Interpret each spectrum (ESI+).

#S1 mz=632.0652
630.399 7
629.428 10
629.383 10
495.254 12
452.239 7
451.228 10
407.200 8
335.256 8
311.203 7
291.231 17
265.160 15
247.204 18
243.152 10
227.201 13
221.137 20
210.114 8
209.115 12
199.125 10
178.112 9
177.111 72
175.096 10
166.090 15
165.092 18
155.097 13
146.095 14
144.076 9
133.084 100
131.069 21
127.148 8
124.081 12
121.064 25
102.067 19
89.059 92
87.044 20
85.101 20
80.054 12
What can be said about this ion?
Small ions: 165.092 C10H13O2+, 127.148 C9H19+, 89.059 C4H9O2+, 87.044 C4H7O2+, 85.101 C6H13+. Eluted at 368 s.

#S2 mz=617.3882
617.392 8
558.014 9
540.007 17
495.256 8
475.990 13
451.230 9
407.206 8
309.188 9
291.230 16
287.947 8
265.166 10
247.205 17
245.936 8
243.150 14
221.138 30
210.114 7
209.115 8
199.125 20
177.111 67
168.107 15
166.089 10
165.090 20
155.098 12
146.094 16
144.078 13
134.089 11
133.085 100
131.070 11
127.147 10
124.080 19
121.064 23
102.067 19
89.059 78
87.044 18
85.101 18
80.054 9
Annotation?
Small ions: 131.070 C6H11O3+, 127.147 C9H19+, 89.059 C4H9O2+, 87.044 C4H7O2+, 85.101 C6H13+. Eluted at 368 s.

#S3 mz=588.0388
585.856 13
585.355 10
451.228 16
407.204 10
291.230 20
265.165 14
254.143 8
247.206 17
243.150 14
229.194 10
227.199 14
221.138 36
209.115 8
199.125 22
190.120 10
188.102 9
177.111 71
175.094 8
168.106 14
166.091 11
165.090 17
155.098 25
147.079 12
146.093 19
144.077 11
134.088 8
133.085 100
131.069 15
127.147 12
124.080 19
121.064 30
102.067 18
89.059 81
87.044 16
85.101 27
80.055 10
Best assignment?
Small ions: 89.059 C4H9O2+, 87.044 C4H7O2+, 85.101 C6H13+. Eluted at 368 s.

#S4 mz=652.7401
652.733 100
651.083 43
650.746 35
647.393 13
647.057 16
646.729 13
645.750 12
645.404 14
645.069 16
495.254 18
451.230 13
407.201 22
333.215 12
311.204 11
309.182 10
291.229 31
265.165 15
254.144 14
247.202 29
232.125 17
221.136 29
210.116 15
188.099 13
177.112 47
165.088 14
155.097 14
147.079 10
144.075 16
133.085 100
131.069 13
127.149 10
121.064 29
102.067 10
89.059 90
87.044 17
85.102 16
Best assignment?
Small ions: 127.149 C9H19+, 89.059 C4H9O2+, 87.044 C4H7O2+, 85.102 C6H13+. Eluted at 367 s.

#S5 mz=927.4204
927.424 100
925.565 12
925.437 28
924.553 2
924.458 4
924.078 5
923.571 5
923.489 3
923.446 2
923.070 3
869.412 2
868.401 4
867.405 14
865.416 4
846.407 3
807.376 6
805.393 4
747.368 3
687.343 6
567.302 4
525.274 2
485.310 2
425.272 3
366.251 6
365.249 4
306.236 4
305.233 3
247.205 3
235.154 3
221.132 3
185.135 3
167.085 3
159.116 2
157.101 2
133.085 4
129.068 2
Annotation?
Small ions: 159.116 C12H15+, 157.101 C12H13+. Eluted at 365 s.

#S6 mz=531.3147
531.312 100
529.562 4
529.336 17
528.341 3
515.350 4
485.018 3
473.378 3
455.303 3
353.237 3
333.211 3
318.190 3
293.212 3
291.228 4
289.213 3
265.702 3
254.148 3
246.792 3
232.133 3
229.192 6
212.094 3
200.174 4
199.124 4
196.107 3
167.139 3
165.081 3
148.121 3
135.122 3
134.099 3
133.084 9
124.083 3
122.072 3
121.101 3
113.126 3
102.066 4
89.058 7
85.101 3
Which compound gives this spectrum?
Small ions: 121.101 C9H13+, 85.101 C6H13+. Eluted at 364 s.

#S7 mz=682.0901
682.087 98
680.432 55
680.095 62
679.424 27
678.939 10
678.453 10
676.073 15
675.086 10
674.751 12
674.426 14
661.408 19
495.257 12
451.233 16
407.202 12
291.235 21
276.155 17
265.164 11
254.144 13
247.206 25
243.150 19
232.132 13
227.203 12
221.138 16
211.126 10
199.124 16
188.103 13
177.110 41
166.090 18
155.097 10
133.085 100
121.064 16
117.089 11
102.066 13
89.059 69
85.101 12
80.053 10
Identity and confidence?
Small ions: 89.059 C4H9O2+, 85.101 C6H13+. Eluted at 366 s.

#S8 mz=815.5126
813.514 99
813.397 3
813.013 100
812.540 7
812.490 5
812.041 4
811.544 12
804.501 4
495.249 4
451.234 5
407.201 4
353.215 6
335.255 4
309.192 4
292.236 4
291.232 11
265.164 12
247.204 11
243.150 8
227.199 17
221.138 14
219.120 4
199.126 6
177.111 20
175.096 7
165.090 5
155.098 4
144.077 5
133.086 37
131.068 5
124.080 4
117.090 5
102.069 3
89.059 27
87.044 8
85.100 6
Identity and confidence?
Small ions: 89.059 C4H9O2+, 87.044 C4H7O2+, 85.100 C6H13+. Eluted at 369 s.

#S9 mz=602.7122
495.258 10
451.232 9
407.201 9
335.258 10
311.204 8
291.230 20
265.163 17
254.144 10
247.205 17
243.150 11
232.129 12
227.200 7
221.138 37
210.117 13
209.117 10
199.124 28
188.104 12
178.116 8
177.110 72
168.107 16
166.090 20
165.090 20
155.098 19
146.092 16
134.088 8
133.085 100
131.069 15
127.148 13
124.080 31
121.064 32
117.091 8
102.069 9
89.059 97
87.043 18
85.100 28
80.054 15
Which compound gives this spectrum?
Small ions: 127.148 C9H19+, 89.059 C4H9O2+, 87.043 C4H7O2+, 85.100 C6H13+. Eluted at 368 s.

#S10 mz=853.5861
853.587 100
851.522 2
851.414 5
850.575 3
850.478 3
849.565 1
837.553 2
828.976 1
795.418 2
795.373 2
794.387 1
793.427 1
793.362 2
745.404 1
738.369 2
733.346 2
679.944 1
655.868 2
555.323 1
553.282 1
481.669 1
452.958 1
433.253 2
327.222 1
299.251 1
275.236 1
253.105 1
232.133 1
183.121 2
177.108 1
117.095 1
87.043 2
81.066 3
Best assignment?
Composition C42H86NaO15+; not identified further. This ion alone may not settle the call. Eluted at 363 s.

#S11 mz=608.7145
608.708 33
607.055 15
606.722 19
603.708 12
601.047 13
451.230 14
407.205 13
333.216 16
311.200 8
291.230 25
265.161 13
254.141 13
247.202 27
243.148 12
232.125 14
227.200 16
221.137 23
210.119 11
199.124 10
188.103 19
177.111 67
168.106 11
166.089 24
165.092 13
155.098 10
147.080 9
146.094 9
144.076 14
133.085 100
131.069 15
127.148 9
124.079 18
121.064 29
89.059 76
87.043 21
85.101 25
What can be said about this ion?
Small ions: 144.076 C5H10N3O2+, 127.148 C9H19+, 89.059 C4H9O2+, 87.043 C4H7O2+, 85.101 C6H13+. Eluted at 367 s.

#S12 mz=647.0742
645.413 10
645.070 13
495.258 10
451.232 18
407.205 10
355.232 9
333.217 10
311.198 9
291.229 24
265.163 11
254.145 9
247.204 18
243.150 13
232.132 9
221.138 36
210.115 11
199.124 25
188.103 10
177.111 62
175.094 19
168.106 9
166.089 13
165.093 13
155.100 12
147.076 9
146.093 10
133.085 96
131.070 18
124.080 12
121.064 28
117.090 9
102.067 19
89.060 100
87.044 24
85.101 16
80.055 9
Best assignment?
Small ions: 147.076 C5H11N2O3+, 89.060 C4H9O2+, 87.044 C4H7O2+, 85.101 C6H13+. Eluted at 367 s.

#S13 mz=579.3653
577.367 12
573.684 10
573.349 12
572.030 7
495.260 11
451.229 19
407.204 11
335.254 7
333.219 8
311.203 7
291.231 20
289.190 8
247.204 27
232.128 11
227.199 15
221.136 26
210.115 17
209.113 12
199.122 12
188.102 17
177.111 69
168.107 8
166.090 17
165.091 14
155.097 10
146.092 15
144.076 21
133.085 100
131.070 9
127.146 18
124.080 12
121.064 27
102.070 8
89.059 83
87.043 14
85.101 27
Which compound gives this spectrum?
Small ions: 144.076 C5H10N3O2+, 89.059 C4H9O2+, 87.043 C4H7O2+, 85.101 C6H13+. Eluted at 369 s.

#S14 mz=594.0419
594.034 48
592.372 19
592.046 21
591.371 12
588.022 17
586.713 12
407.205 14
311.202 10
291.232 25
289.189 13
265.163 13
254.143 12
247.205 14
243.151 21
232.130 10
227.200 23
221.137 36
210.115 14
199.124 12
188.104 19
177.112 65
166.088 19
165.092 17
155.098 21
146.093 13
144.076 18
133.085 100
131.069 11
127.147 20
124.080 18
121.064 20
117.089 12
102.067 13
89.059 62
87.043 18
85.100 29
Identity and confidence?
Small ions: 165.092 C10H13O2+, 144.076 C5H10N3O2+, 127.147 C9H19+, 89.059 C4H9O2+, 87.043 C4H7O2+, 85.100 C6H13+. Eluted at 368 s.

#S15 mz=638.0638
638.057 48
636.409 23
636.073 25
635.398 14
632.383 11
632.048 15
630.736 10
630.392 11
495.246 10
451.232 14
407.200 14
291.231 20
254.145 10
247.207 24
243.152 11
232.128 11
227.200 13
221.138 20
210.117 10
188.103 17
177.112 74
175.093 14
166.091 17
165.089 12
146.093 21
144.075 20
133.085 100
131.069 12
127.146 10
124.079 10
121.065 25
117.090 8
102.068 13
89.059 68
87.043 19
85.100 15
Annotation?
Small ions: 89.059 C4H9O2+, 87.043 C4H7O2+, 85.100 C6H13+. Eluted at 367 s.

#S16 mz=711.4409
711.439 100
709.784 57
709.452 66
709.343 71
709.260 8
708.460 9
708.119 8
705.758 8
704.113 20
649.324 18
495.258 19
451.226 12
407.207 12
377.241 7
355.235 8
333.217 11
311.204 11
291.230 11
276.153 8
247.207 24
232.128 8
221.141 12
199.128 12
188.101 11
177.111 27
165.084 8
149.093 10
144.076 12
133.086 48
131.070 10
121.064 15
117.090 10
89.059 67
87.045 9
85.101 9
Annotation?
Small ions: 133.086 C6H13O3+, 131.070 C6H11O3+, 89.059 C4H9O2+, 87.045 C4H7O2+, 85.101 C6H13+. Eluted at 366 s.

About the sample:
Species: Homo sapiens
Acquired on: maXis
Preparation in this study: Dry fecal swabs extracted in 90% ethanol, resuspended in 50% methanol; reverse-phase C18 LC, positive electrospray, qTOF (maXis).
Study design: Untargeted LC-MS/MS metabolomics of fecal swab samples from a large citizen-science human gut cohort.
Sample metadata: extract: 90% ethanol, resuspended in 50% methanol; clinical group: unhealthy (not otherwise specified); material: feces
Data set: AmericanGut3K dataset
